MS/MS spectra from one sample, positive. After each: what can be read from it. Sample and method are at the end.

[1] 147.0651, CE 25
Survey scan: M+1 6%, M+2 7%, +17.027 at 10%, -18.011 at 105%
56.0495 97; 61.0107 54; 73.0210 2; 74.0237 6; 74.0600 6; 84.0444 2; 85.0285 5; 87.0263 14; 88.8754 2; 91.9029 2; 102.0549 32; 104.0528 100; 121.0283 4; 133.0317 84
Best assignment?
Ion C6H11O4+, likely [M+H]+ of C6H10O4; structure open. Some main peaks are unassigned, so the spectrum may be mixed. It comes off at 2.2 min.

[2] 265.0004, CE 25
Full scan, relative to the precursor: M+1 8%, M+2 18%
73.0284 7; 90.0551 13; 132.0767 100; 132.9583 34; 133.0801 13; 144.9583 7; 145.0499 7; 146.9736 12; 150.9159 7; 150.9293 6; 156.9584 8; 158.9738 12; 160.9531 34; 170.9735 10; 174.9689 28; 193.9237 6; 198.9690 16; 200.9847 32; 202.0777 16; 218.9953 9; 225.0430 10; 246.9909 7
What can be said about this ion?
Reads as inorganic or metal-containing ion. This scan alone may not settle the call. Confidence 0.78. It comes off at 2.2 min.

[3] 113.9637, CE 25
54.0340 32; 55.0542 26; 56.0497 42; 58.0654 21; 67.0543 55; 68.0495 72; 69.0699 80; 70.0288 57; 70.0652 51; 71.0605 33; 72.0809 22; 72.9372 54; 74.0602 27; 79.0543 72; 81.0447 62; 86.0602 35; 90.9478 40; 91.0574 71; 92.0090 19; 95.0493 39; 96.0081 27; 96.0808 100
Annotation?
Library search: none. No confident formula. The spectrum may be mixed. It comes off at 2.2 min.

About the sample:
Source: Homo sapiens
Acquired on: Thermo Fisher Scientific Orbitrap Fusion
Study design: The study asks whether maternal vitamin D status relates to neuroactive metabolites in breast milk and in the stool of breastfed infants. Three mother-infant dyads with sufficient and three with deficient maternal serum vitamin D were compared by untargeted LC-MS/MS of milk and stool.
Material: infant stool
Clinical group: maternal vitamin D deficient (25-D <20 ng/mL)
Extract: methanol
This injection: vitamin d status: Low; chromatography: Reversed phase; Phenomenex Luna C18 (100 mm x 1 mm, 3-micron, 100 angstrom Pore)
Data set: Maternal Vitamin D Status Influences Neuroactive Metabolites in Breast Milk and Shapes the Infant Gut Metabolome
